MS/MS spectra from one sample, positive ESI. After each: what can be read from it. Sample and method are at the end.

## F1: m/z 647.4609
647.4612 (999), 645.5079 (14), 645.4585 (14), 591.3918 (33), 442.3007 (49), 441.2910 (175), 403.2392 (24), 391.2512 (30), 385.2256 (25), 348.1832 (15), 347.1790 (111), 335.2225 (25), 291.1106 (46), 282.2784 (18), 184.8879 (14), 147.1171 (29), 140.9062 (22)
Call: Ion formula C42H64O3P+; adduct and structure open. This scan alone may not settle the call. Retention time: 623 s.

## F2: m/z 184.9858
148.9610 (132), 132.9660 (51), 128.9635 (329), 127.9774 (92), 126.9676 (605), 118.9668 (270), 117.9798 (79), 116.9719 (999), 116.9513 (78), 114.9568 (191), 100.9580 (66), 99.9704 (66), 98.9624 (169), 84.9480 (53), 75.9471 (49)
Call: Likely inorganic or metal-containing ion. Retention time: 688 s.

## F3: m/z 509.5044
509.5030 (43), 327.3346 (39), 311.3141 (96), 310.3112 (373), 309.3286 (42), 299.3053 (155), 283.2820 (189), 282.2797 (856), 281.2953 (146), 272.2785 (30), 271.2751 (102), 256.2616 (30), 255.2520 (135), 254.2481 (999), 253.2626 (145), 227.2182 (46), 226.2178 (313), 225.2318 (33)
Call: Tentatively N-[2-(tetradecanoylamino)ethyl]hexadecanamide, CCCCCCCCCCCCCCCC(=O)NCCNC(=O)CCCCCCCCCCCCC or a related isomer (C32H64N2O2, [M+H]+). Class: Fatty Acyls. Retention time: 671 s.
Peaks: 509.5030 C32H65N2O2+ (precursor) | 310.3112 C20H40NO+ | 282.2797 C18H36NO+ | 281.2953 C18H37N2+ | 271.2751 C16H35N2O+ | 254.2481 C16H32NO+ | 226.2178 C14H28NO+
Structure candidates for C32H64N2O2 [M+H]+, most likely first: 0.50 N-[2-(tetradecanoylamino)ethyl]hexadecanamide, CCCCCCCCCCCCCCCC(=O)NCCNC(=O)CCCCCCCCCCCCC | 0.50 not listed

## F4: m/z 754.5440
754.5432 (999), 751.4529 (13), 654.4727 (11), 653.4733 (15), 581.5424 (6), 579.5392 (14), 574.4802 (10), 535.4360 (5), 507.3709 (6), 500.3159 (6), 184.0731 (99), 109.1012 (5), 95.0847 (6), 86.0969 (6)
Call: Low-mass fragments fit 109.1012 C8H13+, 86.0969 C5H12N+. Formula: undetermined. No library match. Retention time: 577 s.

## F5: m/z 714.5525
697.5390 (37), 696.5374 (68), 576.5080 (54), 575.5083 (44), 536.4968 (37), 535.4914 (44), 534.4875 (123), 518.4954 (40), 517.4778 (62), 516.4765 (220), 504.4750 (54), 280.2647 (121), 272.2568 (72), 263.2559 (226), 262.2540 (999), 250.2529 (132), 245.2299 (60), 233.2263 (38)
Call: Tentatively the lipid HexCer 34:2;O3 (C40H75NO9, [M+H]+). Retention time: 598 s.
Peaks: 280.2647 C18H34NO+ | 262.2540 C18H32N+ | 250.2529 C17H32N+

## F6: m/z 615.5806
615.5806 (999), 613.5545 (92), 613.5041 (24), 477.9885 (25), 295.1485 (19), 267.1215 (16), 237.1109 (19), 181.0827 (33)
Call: Ion formula C38H76N2NaO2+; adduct and structure open. This ion alone may not settle the call. Retention time: 704 s.

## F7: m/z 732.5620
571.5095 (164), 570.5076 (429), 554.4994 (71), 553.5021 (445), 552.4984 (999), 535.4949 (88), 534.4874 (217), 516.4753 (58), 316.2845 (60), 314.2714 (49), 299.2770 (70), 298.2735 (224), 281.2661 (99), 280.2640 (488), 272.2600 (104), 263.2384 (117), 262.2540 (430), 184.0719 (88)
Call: Ion formula C40H78NO10+; adduct and structure open. Retention time: 578 s.

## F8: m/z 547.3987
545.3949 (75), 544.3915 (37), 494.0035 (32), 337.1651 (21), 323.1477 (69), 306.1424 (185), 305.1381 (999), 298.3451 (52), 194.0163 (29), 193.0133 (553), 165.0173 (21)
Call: Ion formula C33H55O6+; adduct and structure open. Retention time: 682 s.

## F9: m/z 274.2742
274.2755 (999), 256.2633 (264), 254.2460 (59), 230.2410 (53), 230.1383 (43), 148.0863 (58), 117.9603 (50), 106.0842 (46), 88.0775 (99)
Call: Ion formula C16H36NO2+; adduct and structure open. This scan alone may not settle the call. Retention time: 728 s.

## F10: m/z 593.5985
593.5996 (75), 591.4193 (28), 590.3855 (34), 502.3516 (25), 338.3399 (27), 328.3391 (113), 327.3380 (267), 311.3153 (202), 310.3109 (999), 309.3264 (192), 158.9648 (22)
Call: Likely CCCCCCCCCCCCCCCCCC(=O)NCCNC(=O)CCCCCCCCCCCCCCCCC or a close isomer (C38H76N2O2, [M+H]+). Class: Fatty Acyls. Retention time: 704 s.
Peaks: 593.5996 C38H77N2O2+ (precursor) | 327.3380 C20H43N2O+ | 310.3109 C20H40NO+ | 309.3264 C20H41N2+
Structure candidates for C38H76N2O2 [M+H]+, most likely first: 0.75 CCCCCCCCCCCCCCCCCC(=O)NCCNC(=O)CCCCCCCCCCCCCCCCC | 0.25 not listed

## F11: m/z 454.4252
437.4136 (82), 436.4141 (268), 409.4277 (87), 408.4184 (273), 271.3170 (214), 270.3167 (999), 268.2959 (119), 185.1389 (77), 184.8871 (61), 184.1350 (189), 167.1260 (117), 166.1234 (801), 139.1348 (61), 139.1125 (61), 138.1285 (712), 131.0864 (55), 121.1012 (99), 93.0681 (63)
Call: Tentatively 10-(octadecylamino)-10-oxodecanoic acid, CCCCCCCCCCCCCCCCCCNC(=O)CCCCCCCCC(=O)O or a related isomer (C28H55NO3, [M+H]+). Class: Fatty Acyls. Retention time: 585 s.
Peaks: 270.3167 C18H40N+ | 166.1234 C10H16NO+ | 139.1125 C9H15O+ | 138.1285 C9H16N+ | 131.0864 C10H11+ | 121.1012 C9H13+
Structure candidates for C28H55NO3 [M+H]+, most likely first: 0.68 10-(octadecylamino)-10-oxodecanoic acid, CCCCCCCCCCCCCCCCCCNC(=O)CCCCCCCCC(=O)O | 0.32 not listed

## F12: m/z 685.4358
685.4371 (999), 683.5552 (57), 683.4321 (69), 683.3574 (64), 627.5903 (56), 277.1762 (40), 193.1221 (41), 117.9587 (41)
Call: Tentative composition C42H63NaO4P+. This ion alone may not settle the call. Retention time: 697 s.

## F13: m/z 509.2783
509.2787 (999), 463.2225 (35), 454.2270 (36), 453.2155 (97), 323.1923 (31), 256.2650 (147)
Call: Tentative composition C29H43NaO4P+. This ion alone may not settle the call. Retention time: 496 s.

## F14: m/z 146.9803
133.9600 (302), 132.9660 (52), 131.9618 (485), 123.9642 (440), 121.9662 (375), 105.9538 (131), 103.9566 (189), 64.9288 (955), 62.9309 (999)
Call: Likely inorganic or metal-containing ion. Retention time: 763 s.

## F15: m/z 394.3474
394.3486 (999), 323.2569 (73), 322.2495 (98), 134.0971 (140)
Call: Ion formula C28H44N+; adduct and structure open. This scan alone may not settle the call. Retention time: 631 s.

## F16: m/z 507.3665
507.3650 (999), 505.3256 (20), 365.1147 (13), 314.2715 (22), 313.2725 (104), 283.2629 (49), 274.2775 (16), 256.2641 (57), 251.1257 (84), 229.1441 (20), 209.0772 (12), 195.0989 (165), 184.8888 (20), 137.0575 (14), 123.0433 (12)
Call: Tentative composition C28H52NaO6+. This spectrum alone may not be enough to confirm it. Retention time: 578 s.

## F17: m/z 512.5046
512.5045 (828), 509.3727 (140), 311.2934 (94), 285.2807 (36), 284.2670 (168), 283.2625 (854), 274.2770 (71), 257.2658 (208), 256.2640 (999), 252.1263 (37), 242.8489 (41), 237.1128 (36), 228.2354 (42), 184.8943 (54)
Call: Ion formula C32H66NO3+; adduct and structure open. This scan alone may not settle the call. Retention time: 579 s.

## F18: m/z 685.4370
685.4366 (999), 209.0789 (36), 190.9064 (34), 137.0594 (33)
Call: Likely siloxane background ion. This scan alone may not settle the call. Retention time: 743 s.

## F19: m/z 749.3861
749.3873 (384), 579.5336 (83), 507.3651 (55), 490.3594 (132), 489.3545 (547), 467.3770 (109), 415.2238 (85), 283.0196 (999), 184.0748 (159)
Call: Tentatively the lipid PI 25:1;O (C34H63O14P, [M+Na]+). Retention time: 472 s.
Peaks: 749.3873 C34H63NaO14P+ (precursor) | 415.2238 C19H37NaO6P+ | 283.0196 C6H13NaO9P+

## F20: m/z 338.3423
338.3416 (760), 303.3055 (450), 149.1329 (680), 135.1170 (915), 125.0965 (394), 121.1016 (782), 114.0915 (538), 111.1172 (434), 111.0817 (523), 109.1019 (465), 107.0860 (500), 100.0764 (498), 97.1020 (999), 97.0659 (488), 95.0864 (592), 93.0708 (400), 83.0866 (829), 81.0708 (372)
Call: Likely formula C22H43NO ([M+H]+, ion C22H44NO+). Class: Fatty Acyls. Retention time: 586 s.
Peaks: 338.3416 C22H44NO+ (precursor) | 303.3055 C22H39+ (loss of H2O + NH3) | 149.1329 C11H17+ | 135.1170 C10H15+ | 125.0965 C8H13O+ | 121.1016 C9H13+ | 114.0915 C6H12NO+ | 111.1172 C8H15+ | 111.0817 C7H11O+ | 109.1019 C8H13+ | 107.0860 C8H11+ | 100.0764 C5H10NO+ | 97.1020 C7H13+ | 97.0659 C6H9O+ | 95.0864 C7H11+ | 93.0708 C7H9+ | 83.0866 C6H11+ | 81.0708 C6H9+

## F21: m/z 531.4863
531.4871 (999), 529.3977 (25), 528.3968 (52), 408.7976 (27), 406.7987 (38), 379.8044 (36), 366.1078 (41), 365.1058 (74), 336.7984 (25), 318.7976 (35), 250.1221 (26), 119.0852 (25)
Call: Ion formula C32H64N2NaO2+; adduct and structure open. This ion alone may not settle the call. Retention time: 670 s.

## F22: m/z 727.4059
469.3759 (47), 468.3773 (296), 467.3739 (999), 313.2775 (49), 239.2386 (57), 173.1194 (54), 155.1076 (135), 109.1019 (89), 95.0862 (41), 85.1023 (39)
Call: Likely the lipid PI 25:1;O (C34H63O14P, [M+H]+). Retention time: 472 s.
Peaks: 467.3739 C28H51O5+ | 239.2386 C16H31O+ | 155.1076 C9H15O2+ | 109.1019 C8H13+ | 95.0862 C7H11+

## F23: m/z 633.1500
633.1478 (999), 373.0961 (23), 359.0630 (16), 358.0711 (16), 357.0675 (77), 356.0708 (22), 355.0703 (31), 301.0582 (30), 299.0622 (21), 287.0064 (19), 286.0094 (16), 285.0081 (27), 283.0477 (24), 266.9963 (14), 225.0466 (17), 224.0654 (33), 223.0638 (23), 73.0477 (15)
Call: Formula: undetermined. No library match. Retention time: 575 s.

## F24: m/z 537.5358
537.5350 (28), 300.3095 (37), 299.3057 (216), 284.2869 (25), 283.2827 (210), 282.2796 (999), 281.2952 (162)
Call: Tentatively N-[2-(hexadecanoylamino)ethyl]hexadecanamide, CCCCCCCCCCCCCCCC(=O)NCCNC(=O)CCCCCCCCCCCCCCC or a related isomer (C34H68N2O2, [M+H]+). Class: Fatty Acyls. Retention time: 718 s.
Peaks: 537.5350 C34H69N2O2+ (precursor) | 299.3057 C18H39N2O+ | 282.2796 C18H36NO+ | 281.2952 C18H37N2+
Structure candidates for C34H68N2O2 [M+H]+, most likely first: 0.68 N-[2-(hexadecanoylamino)ethyl]hexadecanamide, CCCCCCCCCCCCCCCC(=O)NCCNC(=O)CCCCCCCCCCCCCCC | 0.32 not listed

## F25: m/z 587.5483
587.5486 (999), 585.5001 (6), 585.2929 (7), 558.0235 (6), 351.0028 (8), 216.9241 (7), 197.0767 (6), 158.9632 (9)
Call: Ion formula C36H72N2NaO2+; adduct and structure open. This ion alone may not settle the call. Retention time: 780 s.

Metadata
Source given for the study: food metagenome
Acquired on: maXis
Study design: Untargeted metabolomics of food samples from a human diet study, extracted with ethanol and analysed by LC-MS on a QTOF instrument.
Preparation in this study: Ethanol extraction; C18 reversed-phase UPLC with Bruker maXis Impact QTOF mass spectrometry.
Extract: ethanol
Material: food
Method: C18 RP-UPLC, Bruker maXis Impact QTOF
Data set: ONR - Human Diet - QTOF
